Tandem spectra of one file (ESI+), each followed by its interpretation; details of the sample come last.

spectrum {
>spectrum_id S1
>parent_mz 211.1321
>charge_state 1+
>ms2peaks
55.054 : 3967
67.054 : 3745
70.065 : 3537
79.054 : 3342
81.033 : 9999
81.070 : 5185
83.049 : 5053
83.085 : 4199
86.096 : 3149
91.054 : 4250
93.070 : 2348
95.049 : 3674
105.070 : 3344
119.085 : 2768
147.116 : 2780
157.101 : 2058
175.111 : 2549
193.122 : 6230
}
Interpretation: Mass differences fit H2O to 193.122, 2 H2O to 175.111, 3 H2O to 157.101, CH2O2 + H2O to 147.116. Fragments with one fitting formula: 147.116 C11H15+, 119.085 C9H11+, 105.070 C8H9+, 95.049 C6H7O+, 93.070 C7H9+, 91.054 C7H7+, 86.096 C5H12N+, 83.085 C6H11+, 83.049 C5H7O+, 81.070 C6H9+, 81.033 C5H5O+, 79.054 C6H7+, 67.054 C5H7+, 55.054 C4H7+. Possible markers: 91.054 (benzyl or tropylium), 86.096 (leucine or isoleucine immonium). Formula: undetermined. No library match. It comes off at 2.6 min.

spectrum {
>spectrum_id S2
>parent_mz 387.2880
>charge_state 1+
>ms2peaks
81.070 : 3288 [C6H9+]
93.070 : 2888 [C7H9+]
95.085 : 2746 [C7H11+]
105.070 : 3154 [C8H9+]
107.085 : 2939 [C8H11+]
109.101 : 2046 [C8H13+]
119.085 : 3039 [C9H11+]
121.101 : 2419 [C9H13+]
133.101 : 2893 [C10H13+]
135.116 : 2285 [C10H15+]
145.101 : 2220 [C11H13+]
147.116 : 3413 [C11H15+]
159.116 : 3769 [C12H15+]
161.132 : 2961 [C12H17+]
204.030 : 4699
337.252 : 2722 [C24H33O+]
369.278 : 9999 [C25H37O2+]
387.289 : 3725 [C25H39O3+ (precursor)]
}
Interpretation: Likely COC(=O)CCC(C)C1CCC2C3C(O)C(O)C4CC(O)CCC4(C)C3CCC12C or a close isomer (C25H42O5, [M+H-2H2O]+). Likely class: Steroids and steroid derivatives. Estimated probability 0.81. It comes off at 2.8 min.
Chance of each structure: COC(=O)CCC(C)C1CCC2C3C(O)C(O)C4CC(O)CCC4(C)C3CCC12C as [M+H-2H2O]+, p=22%; COC(=O)CCC(C)C1CCC2C3C(O)CC4(O)CC(O)CCC4(C)C3CCC12C as [M+H-2H2O]+, p=8%; COC(=O)CCC(C)C1CCC2C3CC(=O)C4CC(O)CCC4(C)C3CCC12C as [M+H-H2O]+, p=4%; something else, p=66%

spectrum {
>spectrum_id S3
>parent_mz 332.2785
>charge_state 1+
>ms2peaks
55.054 : 940 [C4H7+]
60.045 : 9999 [C2H6NO+]
67.054 : 1310 [C5H7+]
69.070 : 770 [C5H9+]
72.081 : 3618 [C4H10N+]
74.060 : 1451 [C3H8NO+]
81.070 : 1088 [C6H9+]
85.028 : 2790 [C4H5O2+]
86.096 : 2624 [C5H12N+]
91.054 : 727 [C7H7+]
93.070 : 721 [C7H9+]
95.085 : 865 [C7H11+]
128.107 : 1240 [C7H14NO+]
173.128 : 3117
201.123 : 2407
233.150 : 1021
296.257 : 1014 [C18H34NO2+]
314.269 : 755 [C18H36NO3+]
}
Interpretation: Likely formula C18H37NO4 ([M+H]+, ion C18H38NO4+). Estimated probability 0.88. It comes off at 2.6 min.

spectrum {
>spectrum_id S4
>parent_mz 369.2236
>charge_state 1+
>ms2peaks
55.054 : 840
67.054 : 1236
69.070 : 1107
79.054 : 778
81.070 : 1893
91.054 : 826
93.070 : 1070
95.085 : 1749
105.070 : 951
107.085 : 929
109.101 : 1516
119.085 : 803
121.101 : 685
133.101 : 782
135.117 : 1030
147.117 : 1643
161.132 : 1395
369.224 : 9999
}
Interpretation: Fragments with one fitting formula: 161.132 C12H17+, 147.117 C11H15+, 135.117 C10H15+, 133.101 C10H13+, 121.101 C9H13+, 119.085 C9H11+, 109.101 C8H13+, 107.085 C8H11+, 105.070 C8H9+, 95.085 C7H11+, 93.070 C7H9+, 91.054 C7H7+, 81.070 C6H9+, 79.054 C6H7+, 69.070 C5H9+, 67.054 C5H7+, 55.054 C4H7+. Possible markers: 91.054 (benzyl or tropylium). Formula: undetermined. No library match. It comes off at 2.6 min.

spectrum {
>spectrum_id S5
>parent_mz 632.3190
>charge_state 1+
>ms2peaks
55.054 : 3181 [C4H7+]
67.054 : 9999 [C5H7+]
76.021 : 5527 [C2H6NS+]
81.033 : 5742 [C5H5O+]
81.070 : 3986 [C6H9+]
83.085 : 3413 [C6H11+]
95.049 : 3178 [C6H7O+]
95.085 : 3986 [C7H11+]
109.101 : 9198 [C8H13+]
155.106 : 7924 [C9H15O2+]
173.117 : 4990 [C9H17O3+]
179.048 : 5107
187.132 : 4978 [C10H19O3+]
193.122 : 6581 [C12H17O2+]
225.148 : 7206 [C13H21O3+]
293.210 : 3503 [C18H29O3+]
307.226 : 9477 [C19H31O3+]
308.090 : 6127
}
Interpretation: Likely formula C29H49N3O10S ([M+H]+, ion C29H50N3O10S+). Estimated probability 0.72. It comes off at 2.7 min.
Chance of each structure for C29H49N3O10S [M+H]+: CCCCCC(O)C(C=CC(=O)CCCCCCCC(=O)OC)SCC(NC(=O)CCC(N)C(=O)O)C(=O)NCC(=O)O (in silico), p=7%; CCC=CCC=CC(SCC(NC(=O)CCC(N)C(=O)O)C(=O)NCC(=O)O)C(O)C(O)CCCCCCCC(=O)OC (in silico), p=3%; something else, p=90%

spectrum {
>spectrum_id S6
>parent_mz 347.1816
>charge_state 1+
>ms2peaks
55.054 : 842 [C4H7+]
67.054 : 1727 [C5H7+]
69.070 : 1828 [C5H9+]
79.054 : 900 [C6H7+]
81.070 : 1869 [C6H9+]
91.054 : 1294 [C7H7+]
93.070 : 1327 [C7H9+]
95.085 : 1698 [C7H11+]
105.070 : 849 [C8H9+]
107.085 : 726 [C8H11+]
109.101 : 895 [C8H13+]
119.085 : 799 [C9H11+]
131.085 : 803 [C10H11+]
216.047 : 2551
223.094 : 1016 [C10H16NaO4+]
279.231 : 1223
329.246 : 1277
347.183 : 9999 [C18H28NaO5+ (precursor)]
}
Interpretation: Likely formula C18H28O5 ([M+Na]+, ion C18H28NaO5+). This scan alone may not settle the call. Estimated probability 0.74. It comes off at 2.8 min.

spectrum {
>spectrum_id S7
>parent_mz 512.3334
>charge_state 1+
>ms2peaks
60.081 : 1673 [C3H10N+]
71.073 : 621
86.096 : 5029 [C5H12N+]
98.984 : 408 [H4O4P+]
104.107 : 9999 [C5H14NO+]
125.000 : 2815 [C2H6O4P+]
184.073 : 9516 [C5H15NO4P+]
494.323 : 690 [C24H49NO7P+]
512.334 : 3979 [C24H51NO8P+ (precursor)]
}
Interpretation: A weak lead: LPC 16:0;O, C24H50NO8P, [M+H]+. Estimated probability 0.97. It comes off at 2.7 min.

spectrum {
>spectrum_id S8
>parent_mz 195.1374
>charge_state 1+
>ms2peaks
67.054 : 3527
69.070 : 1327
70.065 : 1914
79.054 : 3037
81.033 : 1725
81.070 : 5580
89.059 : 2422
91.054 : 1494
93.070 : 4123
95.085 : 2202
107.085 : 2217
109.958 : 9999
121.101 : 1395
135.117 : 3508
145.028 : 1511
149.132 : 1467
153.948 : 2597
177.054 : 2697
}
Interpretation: Mass differences fit CH2O2 to 149.132, C2H4O2 to 135.117. Fragments with one fitting formula: 149.132 C11H17+, 135.117 C10H15+, 121.101 C9H13+, 107.085 C8H11+, 95.085 C7H11+, 93.070 C7H9+, 91.054 C7H7+, 89.059 C4H9O2+, 81.070 C6H9+, 81.033 C5H5O+, 79.054 C6H7+, 69.070 C5H9+, 67.054 C5H7+. Possible markers: 89.059 (polyethylene glycol unit). Formula: undetermined. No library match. It comes off at 2.6 min.

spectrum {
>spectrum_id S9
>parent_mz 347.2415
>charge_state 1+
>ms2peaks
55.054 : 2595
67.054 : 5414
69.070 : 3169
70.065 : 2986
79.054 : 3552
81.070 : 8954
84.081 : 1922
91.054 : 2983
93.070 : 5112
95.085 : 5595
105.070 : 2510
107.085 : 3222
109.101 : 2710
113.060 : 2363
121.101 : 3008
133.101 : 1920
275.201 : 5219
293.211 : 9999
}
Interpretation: Mass differences fit 3 H2O to 293.211. Fragments with one fitting formula: 133.101 C10H13+, 121.101 C9H13+, 113.060 C6H9O2+, 109.101 C8H13+, 107.085 C8H11+, 105.070 C8H9+, 95.085 C7H11+, 93.070 C7H9+, 91.054 C7H7+, 84.081 C5H10N+, 81.070 C6H9+, 79.054 C6H7+, 70.065 C4H8N+, 69.070 C5H9+, 67.054 C5H7+, 55.054 C4H7+. Possible markers: 91.054 (benzyl or tropylium), 84.081 (lysine or pipecolate immonium), 70.065 (proline immonium). Formula: undetermined. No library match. It comes off at 2.6 min.

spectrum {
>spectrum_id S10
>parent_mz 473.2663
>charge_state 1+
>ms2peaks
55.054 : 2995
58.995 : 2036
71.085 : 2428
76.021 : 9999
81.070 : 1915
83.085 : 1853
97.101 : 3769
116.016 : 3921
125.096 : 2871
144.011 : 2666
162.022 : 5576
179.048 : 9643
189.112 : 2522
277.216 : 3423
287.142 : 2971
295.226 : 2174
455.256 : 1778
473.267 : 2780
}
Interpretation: Mass differences fit H2O to 455.256. Ranked ion formulas (unconfirmed): C23H41N2O6S+ 0.84. The first would be C23H40N2O6S as [M+H]+. If C23H41N2O6S+: peaks explained: 455.256 C23H39N2O5S+, 295.226 C18H31O3+, 287.142 C13H23N2O3S+, 277.216 C18H29O2+, 189.112 C9H17O4+, 162.022 C5H8NO3S+, 144.011 C5H6NO2S+, 125.096 C8H13O+, 116.016 C4H6NOS+, 97.101 C7H13+, 83.085 C6H11+, 81.070 C6H9+, 76.021 C2H6NS+, 71.085 C5H11+, 58.995 C2H3S+, 55.054 C4H7+. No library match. It comes off at 2.6 min.

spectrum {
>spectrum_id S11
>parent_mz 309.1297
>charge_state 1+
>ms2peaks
55.054 : 736 [C4H7+]
67.054 : 1376 [C5H7+]
69.070 : 546 [C5H9+]
71.085 : 715 [C5H11+]
79.054 : 923 [C6H7+]
81.070 : 1221 [C6H9+]
91.054 : 572 [C7H7+]
93.070 : 989 [C7H9+]
95.049 : 507 [C6H7O+]
95.085 : 930 [C7H11+]
105.070 : 525 [C8H9+]
107.085 : 678 [C8H11+]
109.101 : 478 [C8H13+]
121.101 : 467 [C9H13+]
151.111 : 526 [C10H15O+]
277.215 : 1966
291.195 : 815
309.130 : 9999 [C14H22NaO6+ (precursor)]
}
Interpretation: Ion formula probably C14H22NaO6+. Another ion of the same compound would help confirm this. Estimated probability 0.71. It comes off at 2.8 min.

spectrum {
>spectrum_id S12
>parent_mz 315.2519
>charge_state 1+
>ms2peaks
55.054 : 1847 [C4H7+]
57.070 : 1233 [C4H9+]
67.054 : 7197 [C5H7+]
69.070 : 2319 [C5H9+]
79.054 : 2236 [C6H7+]
81.070 : 8285 [C6H9+]
85.101 : 1586 [C6H13+]
91.054 : 1293 [C7H7+]
93.070 : 2859 [C7H9+]
95.085 : 6928 [C7H11+]
107.085 : 1883 [C8H11+]
109.101 : 2384 [C8H13+]
121.101 : 1909 [C9H13+]
123.117 : 1587 [C9H15+]
133.101 : 1515 [C10H13+]
149.132 : 1394 [C11H17+]
261.222 : 1555 [C18H29O+]
279.231 : 9999 [C18H31O2+]
}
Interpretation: A weak lead: FA 18:1;O2, C18H34O4, [M+H]+. Estimated probability 0.54. It comes off at 2.7 min.

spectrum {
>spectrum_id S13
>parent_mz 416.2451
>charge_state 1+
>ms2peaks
55.053 : 2827 [C4H7+]
67.053 : 2007
71.084 : 2788
79.053 : 1730
81.068 : 2785
83.084 : 2193
93.068 : 1846
97.100 : 4589
107.084 : 1835
122.027 : 5717 [C3H8NO2S+]
125.096 : 3872 [C8H13O+]
171.101 : 2756 [C9H15O3+]
179.143 : 2456 [C12H19O+]
189.112 : 4118 [C9H17O4+]
230.120 : 3527 [C11H20NO2S+]
277.216 : 9999 [C18H29O2+]
295.226 : 3564 [C18H31O3+]
416.248 : 3132 [C21H38NO5S+ (precursor)]
}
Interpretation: Ion formula probably C21H38NO5S+. Estimated probability 0.71. It comes off at 2.6 min.
Chance of each structure for C21H37NO5S [M+H]+: CCCCCC=CC(CC(=O)CCCCCCCC(=O)O)SCC(N)C(=O)O (in silico), p=15%; something else, p=85%

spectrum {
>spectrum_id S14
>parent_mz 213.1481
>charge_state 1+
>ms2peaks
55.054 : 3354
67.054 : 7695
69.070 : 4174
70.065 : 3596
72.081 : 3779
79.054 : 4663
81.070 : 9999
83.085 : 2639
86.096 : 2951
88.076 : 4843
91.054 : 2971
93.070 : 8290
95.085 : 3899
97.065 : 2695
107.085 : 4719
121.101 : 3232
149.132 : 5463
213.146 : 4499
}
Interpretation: Mass differences fit CH2O2 + H2O to 149.132. Fragments with one fitting formula: 149.132 C11H17+, 121.101 C9H13+, 107.085 C8H11+, 97.065 C6H9O+, 95.085 C7H11+, 93.070 C7H9+, 83.085 C6H11+, 81.070 C6H9+, 79.054 C6H7+, 69.070 C5H9+, 67.054 C5H7+, 55.054 C4H7+. Formula: undetermined. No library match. It comes off at 2.6 min.

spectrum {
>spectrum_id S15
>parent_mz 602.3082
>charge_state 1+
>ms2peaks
55.054 : 2585 [C4H7+]
58.995 : 2474 [C2H3S+]
70.065 : 2905 [C4H8N+]
76.021 : 9999 [C2H6NS+]
81.070 : 1858 [C6H9+]
83.085 : 2253 [C6H11+]
84.044 : 2164 [C4H6NO+]
97.101 : 1806 [C7H13+]
116.016 : 3459 [C4H6NOS+]
144.011 : 1920 [C5H6NO2S+]
162.022 : 5126 [C5H8NO3S+]
179.048 : 9120
277.215 : 3364 [C18H29O2+]
295.226 : 2293 [C18H31O3+]
308.090 : 2478
370.240 : 2566 [C20H36NO3S+]
455.256 : 3115 [C23H39N2O5S+]
473.267 : 2766 [C23H41N2O6S+]
}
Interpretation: Likely formula C28H47N3O9S ([M+H]+, ion C28H48N3O9S+). Likely class: Carboxylic acids and derivatives. Estimated probability 0.83. It comes off at 2.6 min.

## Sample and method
Source: Mus musculus
Instrument: Q Exactive
Preparation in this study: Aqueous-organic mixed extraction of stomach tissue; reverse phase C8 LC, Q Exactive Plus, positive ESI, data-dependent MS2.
Sample metadata: time: 89 days; health: uninfected; method: C8 reverse phase, positive ESI, Q Exactive Plus, ddMS2; stomach position: middle; material: stomach tissue
Title: Mice GIMap Stomach Positive
Accession: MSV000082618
